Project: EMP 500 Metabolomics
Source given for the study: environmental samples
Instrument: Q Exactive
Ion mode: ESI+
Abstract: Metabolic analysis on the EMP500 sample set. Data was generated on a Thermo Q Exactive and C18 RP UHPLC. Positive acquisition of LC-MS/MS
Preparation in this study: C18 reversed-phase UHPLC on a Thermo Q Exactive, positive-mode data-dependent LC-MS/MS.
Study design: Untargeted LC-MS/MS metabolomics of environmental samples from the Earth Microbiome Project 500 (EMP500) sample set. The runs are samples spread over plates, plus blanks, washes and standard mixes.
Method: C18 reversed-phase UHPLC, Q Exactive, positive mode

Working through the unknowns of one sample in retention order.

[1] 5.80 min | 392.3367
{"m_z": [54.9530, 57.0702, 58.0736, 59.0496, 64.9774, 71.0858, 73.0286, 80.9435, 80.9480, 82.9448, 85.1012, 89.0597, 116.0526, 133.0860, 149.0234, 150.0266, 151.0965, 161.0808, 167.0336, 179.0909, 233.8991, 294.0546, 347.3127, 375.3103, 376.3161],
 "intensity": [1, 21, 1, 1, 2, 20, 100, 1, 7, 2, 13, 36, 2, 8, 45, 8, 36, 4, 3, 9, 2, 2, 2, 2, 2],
 "annotation": ["", "C4H9+", "", "", "", "C5H11+", "C3H5O2+", "", "", "", "C6H13+", "", "", "", "", "", "C6H15O4+", "", "", "C7H15O5+", "", "", "", "", ""]}
-> C21H46NO5+; most likely C21H42O5 as [M+NH4]+. No structure assigned. Estimated probability 0.78.
Possible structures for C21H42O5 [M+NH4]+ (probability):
- CCCCCCCCCCCCCCOCCOCCOCCOC=O (in silico): 0.19
- none of these: 0.81

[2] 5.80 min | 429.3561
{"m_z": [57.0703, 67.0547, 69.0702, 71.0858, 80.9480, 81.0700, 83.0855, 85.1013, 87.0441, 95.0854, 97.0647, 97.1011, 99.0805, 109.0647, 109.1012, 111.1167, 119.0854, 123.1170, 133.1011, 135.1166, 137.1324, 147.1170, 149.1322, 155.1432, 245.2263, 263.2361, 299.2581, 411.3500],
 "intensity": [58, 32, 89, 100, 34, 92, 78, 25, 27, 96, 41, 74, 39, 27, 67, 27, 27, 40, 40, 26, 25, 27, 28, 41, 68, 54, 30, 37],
 "annotation": ["C4H9+", "C5H7+", "C5H9+", "C5H11+", "", "C6H9+", "C6H11+", "C6H13+", "C4H7O2+", "C7H11+", "C6H9O+", "C7H13+", "C6H11O+", "C7H9O+", "C8H13+", "C8H15+", "C9H11+", "C9H15+", "C10H13+", "C10H15+", "C10H17+", "C11H15+", "C11H17+", "C10H19O+", "", "", "C18H35O3+ (loss of C7H14O2)", ""]}
-> A weak lead: MG 22:1;O, C25H48O5, [M+H]+. Estimated probability 0.58.

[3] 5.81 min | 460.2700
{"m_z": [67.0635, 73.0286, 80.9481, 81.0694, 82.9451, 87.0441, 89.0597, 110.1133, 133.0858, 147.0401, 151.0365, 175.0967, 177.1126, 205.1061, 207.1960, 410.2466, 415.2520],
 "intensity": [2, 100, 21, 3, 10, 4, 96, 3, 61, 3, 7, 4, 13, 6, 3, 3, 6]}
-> Low-mass fragments fit 89.0597 C4H9O2+, 73.0286 C3H5O2+. Commonly read as 89.0597 (polyethylene glycol unit), though other structures fit. Tentative formulas, best first: C26H38NO6+, score 0.45. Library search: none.

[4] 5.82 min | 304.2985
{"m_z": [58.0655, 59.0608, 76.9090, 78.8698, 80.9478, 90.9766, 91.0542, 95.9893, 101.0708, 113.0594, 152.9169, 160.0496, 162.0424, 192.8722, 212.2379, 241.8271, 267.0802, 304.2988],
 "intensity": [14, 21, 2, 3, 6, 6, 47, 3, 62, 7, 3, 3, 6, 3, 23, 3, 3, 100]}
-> Composition C21H38N+; not identified further. A better scan would help confirm this.

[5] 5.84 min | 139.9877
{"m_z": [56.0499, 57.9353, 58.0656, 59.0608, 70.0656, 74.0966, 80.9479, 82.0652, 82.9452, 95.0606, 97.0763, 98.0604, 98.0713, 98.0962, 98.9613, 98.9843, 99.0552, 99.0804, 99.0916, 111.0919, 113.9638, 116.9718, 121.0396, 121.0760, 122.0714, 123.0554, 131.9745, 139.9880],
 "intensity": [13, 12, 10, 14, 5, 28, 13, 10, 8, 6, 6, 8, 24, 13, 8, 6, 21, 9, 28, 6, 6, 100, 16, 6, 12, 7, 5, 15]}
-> Reads as nickel adduct ion (NiC4H6N2+). Estimated probability 0.60.

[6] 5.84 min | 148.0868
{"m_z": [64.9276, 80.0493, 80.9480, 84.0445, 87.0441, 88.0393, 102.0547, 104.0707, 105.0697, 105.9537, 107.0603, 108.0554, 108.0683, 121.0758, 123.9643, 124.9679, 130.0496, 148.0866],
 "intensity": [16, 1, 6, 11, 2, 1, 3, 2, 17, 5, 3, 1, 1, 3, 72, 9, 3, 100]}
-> Composition C8H10N3+; not identified further. A better scan would help confirm this.

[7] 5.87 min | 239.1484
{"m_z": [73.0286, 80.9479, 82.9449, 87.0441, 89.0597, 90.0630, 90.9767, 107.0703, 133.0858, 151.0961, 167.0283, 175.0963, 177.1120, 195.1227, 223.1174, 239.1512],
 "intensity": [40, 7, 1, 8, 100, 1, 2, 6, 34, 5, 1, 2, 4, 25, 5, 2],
 "annotation": ["C3H5O2+ (loss of C7H18O4)", "", "", "C4H7O2+ (loss of C6H16O4)", "C4H9O2+ (piece *CCOCCO)", "", "", "C4H11O3+ (piece *OCCOCCO)", "C6H13O3+ (piece *CCOCCOCCO)", "C6H15O4+ (piece *OCCOCCOCCO)", "", "", "C8H17O4+ (piece *CCOCCOCCOCCO)", "C8H19O5+ (loss of C2H4O)", "C9H19O6+ (loss of CH4)", "C10H23O6+ precursor"]}
-> Likely pentaethylene glycol, OCCOCCOCCOCCOCCO (C10H22O6, [M+H]+). Estimated probability 0.88.
Possible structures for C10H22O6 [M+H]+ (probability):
- pentaethylene glycol, OCCOCCOCCOCCOCCO: 0.88
- none of these: 0.12

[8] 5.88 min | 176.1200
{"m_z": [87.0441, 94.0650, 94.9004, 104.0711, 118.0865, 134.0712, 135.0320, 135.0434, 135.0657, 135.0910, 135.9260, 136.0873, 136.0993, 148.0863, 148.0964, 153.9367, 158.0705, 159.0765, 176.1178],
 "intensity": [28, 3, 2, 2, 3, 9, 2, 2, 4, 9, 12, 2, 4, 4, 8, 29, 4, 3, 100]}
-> Low-mass fragments fit 94.0650 C6H8N+. No formula scored well. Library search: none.

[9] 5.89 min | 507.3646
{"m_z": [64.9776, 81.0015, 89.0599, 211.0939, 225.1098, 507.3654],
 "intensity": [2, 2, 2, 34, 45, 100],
 "annotation": ["", "", "", "C9H16NaO4+", "C10H18NaO4+", "C28H52NaO6+ precursor"]}
-> Ion formula probably C28H52NaO6+. A better scan would help confirm this. Estimated probability 0.75.

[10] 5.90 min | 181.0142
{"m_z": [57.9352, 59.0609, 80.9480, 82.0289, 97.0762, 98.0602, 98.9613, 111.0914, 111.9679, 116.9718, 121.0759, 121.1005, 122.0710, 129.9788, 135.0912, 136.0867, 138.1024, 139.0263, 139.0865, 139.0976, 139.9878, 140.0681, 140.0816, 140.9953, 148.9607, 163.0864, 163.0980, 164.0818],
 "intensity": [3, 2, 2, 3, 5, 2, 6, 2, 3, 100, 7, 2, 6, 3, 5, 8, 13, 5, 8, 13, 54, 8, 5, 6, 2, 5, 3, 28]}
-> Reads as nickel adduct ion (NiC6H9N3+). Estimated probability 0.54.

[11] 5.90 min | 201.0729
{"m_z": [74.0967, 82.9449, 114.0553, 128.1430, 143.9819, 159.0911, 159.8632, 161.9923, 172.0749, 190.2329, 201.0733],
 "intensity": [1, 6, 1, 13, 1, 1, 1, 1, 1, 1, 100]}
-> Reads as inorganic or metal-containing ion. A better scan would help confirm this. Estimated probability 0.77.

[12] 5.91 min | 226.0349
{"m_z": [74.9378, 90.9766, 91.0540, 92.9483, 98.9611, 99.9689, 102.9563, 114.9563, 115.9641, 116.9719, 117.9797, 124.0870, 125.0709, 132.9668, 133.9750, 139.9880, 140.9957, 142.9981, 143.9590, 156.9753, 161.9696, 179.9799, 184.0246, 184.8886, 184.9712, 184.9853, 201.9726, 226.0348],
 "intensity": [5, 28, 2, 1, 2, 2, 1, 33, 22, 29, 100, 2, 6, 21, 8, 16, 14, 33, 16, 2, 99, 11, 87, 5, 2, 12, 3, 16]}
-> Reads as inorganic or metal-containing ion. A better scan would help confirm this. Estimated probability 0.77.

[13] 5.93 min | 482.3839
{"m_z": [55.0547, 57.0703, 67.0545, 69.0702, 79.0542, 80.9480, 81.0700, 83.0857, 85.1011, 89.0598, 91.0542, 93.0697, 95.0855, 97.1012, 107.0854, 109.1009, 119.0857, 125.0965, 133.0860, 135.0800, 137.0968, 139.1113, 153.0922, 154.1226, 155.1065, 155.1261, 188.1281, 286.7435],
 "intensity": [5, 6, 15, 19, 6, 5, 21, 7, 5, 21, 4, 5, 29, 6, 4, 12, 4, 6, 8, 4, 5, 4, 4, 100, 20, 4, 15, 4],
 "annotation": ["C4H7+", "C4H9+", "C5H7+", "C5H9+", "C6H7+", "", "C6H9+", "C6H11+", "C6H13+", "", "", "C7H9+", "C7H11+", "C7H13+", "", "C8H13+", "", "C8H13O+", "", "C9H11O+", "C9H13O+", "", "", "C9H16NO+", "C9H15O2+", "", "C9H18NO3+", ""]}
-> Ion formula probably C28H52NO5+. Another ion of the same compound would help confirm this. Estimated probability 0.71.

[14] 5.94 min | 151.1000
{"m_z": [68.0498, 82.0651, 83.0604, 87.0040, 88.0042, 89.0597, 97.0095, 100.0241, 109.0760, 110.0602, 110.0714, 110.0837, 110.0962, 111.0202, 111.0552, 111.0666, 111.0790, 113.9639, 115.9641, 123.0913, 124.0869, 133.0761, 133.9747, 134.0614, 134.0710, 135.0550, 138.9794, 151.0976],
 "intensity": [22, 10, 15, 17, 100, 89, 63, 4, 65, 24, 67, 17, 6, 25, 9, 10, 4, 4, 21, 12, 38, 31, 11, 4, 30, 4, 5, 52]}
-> Low-mass fragments fit 110.0962 C7H12N+, 110.0602 C6H8NO+, 82.0651 C5H8N+, 68.0498 C4H6N+. No formula scored well. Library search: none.

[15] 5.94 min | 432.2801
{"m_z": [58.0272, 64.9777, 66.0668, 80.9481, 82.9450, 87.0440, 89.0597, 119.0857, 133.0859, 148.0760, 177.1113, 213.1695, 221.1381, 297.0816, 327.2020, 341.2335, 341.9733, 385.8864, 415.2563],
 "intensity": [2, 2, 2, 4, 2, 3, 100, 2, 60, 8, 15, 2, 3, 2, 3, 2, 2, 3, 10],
 "annotation": ["", "", "", "", "", "", "C4H9O2+ (piece *CCOCCO)", "", "C6H13O3+ (piece *CCOCCOCCO)", "", "C8H17O4+ (piece *CCOCCOCCOCCO)", "", "", "", "", "", "", "", ""]}
-> Likely Nonaethylene glycol, OCCOCCOCCOCCOCCOCCOCCOCCOCCO (C18H38O10, [M+NH4]+). Class: Organooxygen compounds. Estimated probability 0.87.
Possible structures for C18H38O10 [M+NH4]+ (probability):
- Nonaethylene glycol, OCCOCCOCCOCCOCCOCCOCCOCCOCCO: 0.87
- none of these: 0.13

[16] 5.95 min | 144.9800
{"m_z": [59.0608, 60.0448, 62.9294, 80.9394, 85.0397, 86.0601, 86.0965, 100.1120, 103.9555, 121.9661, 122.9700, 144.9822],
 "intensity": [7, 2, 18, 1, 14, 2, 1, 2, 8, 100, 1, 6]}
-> Reads as inorganic or metal-containing ion. A better scan would help confirm this. Estimated probability 0.74.

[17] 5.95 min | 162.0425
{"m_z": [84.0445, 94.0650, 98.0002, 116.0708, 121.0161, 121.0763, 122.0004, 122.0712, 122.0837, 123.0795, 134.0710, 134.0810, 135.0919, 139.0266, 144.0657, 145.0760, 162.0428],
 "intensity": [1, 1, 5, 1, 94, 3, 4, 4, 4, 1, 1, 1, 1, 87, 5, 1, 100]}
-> Reads as calcium adduct ion (CaC2H10N4O2+). Estimated probability 0.67.

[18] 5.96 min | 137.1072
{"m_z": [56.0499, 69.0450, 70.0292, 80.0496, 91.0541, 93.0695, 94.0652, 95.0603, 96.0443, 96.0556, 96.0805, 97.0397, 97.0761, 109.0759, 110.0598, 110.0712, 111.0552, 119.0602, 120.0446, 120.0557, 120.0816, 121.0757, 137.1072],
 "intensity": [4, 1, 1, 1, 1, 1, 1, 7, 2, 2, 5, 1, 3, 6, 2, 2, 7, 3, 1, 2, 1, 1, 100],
 "annotation": ["C3H6N+ (loss of C5H7N)", "C3H5N2+ (loss of C5H8)", "", "C5H6N+ (loss of C3H7N)", "C7H7+ (loss of CH6N2)", "C7H9+ (loss of CH4N2)", "C6H8N+ (loss of C2H5N)", "C5H7N2+ (loss of C3H6)", "", "", "C6H10N+ (loss of C2H3N)", "", "C5H9N2+ (loss of C3H4)", "C6H9N2+ (loss of C2H4)", "", "", "", "", "", "", "C8H10N+ (loss of NH3)", "C7H9N2+ (loss of CH4)", "C8H13N2+ precursor"]}
-> Composition C8H13N2+; not identified further. Estimated probability 1.00.

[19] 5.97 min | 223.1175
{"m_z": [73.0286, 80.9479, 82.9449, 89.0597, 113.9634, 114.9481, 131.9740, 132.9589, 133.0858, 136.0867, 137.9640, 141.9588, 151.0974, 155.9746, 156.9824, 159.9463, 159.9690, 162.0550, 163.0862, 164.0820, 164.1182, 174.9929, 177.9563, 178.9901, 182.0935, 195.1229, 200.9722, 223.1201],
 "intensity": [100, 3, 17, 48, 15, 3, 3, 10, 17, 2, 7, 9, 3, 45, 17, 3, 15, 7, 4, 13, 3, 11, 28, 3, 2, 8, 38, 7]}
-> C9H19O6+; most likely C9H18O6 as [M+H]+. No structure assigned. Much of the strong signal is not assigned to this ion.
